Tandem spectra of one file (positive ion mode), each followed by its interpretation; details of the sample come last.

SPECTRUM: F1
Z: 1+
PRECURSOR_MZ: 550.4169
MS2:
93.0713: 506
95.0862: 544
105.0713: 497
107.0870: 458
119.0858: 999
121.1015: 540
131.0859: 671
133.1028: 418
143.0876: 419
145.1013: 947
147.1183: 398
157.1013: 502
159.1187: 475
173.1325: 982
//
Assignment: By mass alone: 173.1325 C13H17+, 157.1013 C12H13+, 145.1013 C11H13+, 131.0859 C10H11+, 119.0858 C9H11+, 95.0862 C7H11+. No confident formula. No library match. tR 6.7 min.

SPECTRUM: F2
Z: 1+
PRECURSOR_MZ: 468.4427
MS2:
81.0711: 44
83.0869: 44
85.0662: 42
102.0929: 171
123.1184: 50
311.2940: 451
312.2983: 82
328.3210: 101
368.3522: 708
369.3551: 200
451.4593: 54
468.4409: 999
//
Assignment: Tentatively CCCCCCCCCCCCCCCCCC(=O)OCCN1C(C)(C)CC(O)CC1(C)C or a related isomer (C29H57NO3, [M+H]+). A better scan would help confirm this. tR 7.1 min.
Chance of each structure for C29H57NO3 [M+H]+: CCCCCCCCCCCCCCCCCC(=O)OCCN1C(C)(C)CC(O)CC1(C)C, p=0.60 | not listed, p=0.40

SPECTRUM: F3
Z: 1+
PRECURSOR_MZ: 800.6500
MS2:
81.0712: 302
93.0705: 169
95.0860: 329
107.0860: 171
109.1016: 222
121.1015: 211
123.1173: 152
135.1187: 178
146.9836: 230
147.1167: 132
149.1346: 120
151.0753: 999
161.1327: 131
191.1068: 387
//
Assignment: By mass alone: 161.1327 C12H17+, 147.1167 C11H15+, 123.1173 C9H15+, 109.1016 C8H13+, 107.0860 C8H11+, 95.0860 C7H11+, 93.0705 C7H9+. No confident formula. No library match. tR 7.2 min.

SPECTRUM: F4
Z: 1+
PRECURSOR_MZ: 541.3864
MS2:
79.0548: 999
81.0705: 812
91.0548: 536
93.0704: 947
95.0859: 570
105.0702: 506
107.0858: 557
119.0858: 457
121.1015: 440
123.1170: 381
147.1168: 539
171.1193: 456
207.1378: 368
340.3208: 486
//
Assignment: Ion formula probably C34H53O5+. tR 5.7 min.

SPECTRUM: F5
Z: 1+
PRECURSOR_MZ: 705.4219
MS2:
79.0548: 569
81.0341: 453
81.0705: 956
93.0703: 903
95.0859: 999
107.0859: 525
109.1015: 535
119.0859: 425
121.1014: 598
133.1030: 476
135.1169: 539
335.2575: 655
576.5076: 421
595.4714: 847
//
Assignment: Ion formula probably C39H61O11+. A better scan would help confirm this. tR 5.3 min.

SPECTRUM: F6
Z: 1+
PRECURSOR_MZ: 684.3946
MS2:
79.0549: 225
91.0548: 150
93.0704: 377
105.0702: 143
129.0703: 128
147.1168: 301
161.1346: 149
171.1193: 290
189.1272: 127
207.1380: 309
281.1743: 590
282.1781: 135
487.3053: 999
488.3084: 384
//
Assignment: Ion formula probably C35H58NO12+. tR 5.0 min.

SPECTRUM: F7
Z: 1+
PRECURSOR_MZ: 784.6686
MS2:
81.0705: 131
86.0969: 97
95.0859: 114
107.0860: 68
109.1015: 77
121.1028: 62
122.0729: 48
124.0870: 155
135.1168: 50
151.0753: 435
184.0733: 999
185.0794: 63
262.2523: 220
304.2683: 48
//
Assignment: By mass alone: 124.0870 C6H10N3+, 109.1015 C8H13+, 107.0860 C8H11+, 95.0859 C7H11+, 86.0969 C5H12N+, 81.0705 C6H9+. No confident formula. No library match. tR 6.0 min.

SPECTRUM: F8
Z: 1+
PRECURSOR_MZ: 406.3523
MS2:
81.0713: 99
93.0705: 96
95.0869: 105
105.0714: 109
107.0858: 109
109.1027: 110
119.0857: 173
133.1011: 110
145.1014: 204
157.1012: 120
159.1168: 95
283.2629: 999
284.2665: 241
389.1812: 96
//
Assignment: By mass alone: 159.1168 C12H15+, 157.1012 C12H13+, 145.1014 C11H13+, 133.1011 C10H13+, 119.0857 C9H11+, 107.0858 C8H11+, 93.0705 C7H9+. Candidate ion formulas, none certain: C22H48NO5+ (50% of fragment height). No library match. tR 5.9 min.

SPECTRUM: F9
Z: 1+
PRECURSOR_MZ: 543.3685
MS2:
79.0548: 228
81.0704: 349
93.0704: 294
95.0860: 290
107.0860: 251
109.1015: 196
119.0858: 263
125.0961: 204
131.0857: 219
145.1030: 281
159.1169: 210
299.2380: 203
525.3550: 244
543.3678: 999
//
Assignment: Peaks explained: 119.0858 C9H11+, 95.0860 C7H11+, 93.0704 C7H9+, 81.0704 C6H9+. Ion formula C33H51O6+; adduct and structure open. tR 5.5 min.

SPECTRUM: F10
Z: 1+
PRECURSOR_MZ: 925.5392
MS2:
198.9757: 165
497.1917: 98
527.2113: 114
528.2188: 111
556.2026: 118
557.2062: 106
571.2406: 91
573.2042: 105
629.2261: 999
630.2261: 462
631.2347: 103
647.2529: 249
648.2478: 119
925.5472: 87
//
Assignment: Ion formula probably C55H74N4NaO7+. Another ion of the same compound would help confirm this. tR 7.1 min.

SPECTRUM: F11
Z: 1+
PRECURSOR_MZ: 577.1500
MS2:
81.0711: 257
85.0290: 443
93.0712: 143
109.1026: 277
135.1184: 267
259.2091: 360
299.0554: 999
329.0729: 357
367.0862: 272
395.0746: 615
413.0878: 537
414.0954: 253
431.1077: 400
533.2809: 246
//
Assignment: By mass alone: 85.0290 C4H5O2+. No confident formula. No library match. tR 4.8 min.

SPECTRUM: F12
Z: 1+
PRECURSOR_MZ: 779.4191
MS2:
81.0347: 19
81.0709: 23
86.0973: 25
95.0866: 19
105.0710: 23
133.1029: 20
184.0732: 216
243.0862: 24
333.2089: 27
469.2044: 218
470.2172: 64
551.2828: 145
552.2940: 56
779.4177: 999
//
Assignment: By mass alone: 86.0973 C5H12N+. No confident formula. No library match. tR 4.7 min.

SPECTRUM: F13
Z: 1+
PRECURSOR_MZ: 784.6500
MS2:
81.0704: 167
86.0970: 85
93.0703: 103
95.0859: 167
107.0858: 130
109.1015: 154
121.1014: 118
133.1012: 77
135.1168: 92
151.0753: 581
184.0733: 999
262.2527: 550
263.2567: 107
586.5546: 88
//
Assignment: By mass alone: 135.1168 C10H15+, 133.1012 C10H13+, 109.1015 C8H13+, 107.0858 C8H11+, 95.0859 C7H11+, 93.0703 C7H9+, 86.0970 C5H12N+, 81.0704 C6H9+. No confident formula. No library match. tR 5.9 min.

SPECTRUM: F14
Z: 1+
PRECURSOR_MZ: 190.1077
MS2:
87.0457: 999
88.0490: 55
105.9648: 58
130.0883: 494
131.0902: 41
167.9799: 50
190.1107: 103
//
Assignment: Ion formula probably C8H16NO4+. A better scan would help confirm this. Some main peaks are unassigned, so the spectrum may be mixed. tR 4.3 min.

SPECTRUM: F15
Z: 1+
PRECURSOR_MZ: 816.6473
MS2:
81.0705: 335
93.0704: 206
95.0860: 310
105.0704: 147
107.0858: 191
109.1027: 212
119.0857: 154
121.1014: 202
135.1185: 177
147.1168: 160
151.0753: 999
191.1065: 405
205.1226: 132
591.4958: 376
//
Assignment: By mass alone: 147.1168 C11H15+, 119.0857 C9H11+, 107.0858 C8H11+, 105.0704 C8H9+, 95.0860 C7H11+, 93.0704 C7H9+, 81.0705 C6H9+. No confident formula. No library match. tR 7.0 min.

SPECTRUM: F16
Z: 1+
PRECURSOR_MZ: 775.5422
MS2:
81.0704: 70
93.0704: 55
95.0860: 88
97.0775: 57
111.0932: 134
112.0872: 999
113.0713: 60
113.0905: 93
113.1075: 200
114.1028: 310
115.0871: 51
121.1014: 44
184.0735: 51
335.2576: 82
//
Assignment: By mass alone: 115.0871 C5H11N2O+, 113.1075 C6H13N2+, 113.0713 C5H9N2O+, 95.0860 C7H11+, 93.0704 C7H9+, 81.0704 C6H9+. No confident formula. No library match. tR 6.0 min.

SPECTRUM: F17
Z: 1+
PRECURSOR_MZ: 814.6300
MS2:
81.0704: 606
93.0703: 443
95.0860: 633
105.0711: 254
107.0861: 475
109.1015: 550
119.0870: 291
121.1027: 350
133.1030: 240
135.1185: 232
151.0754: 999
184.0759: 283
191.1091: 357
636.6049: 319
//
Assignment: By mass alone: 109.1015 C8H13+, 107.0861 C8H11+, 95.0860 C7H11+, 93.0703 C7H9+, 81.0704 C6H9+. No confident formula. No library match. tR 6.3 min.

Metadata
Sample origin: Zea mays
Mass spectrometer: Q-Exactive
Health: healthy
Method: Q-Exactive LC-MS/MS
Dataset: 3D-Maize I
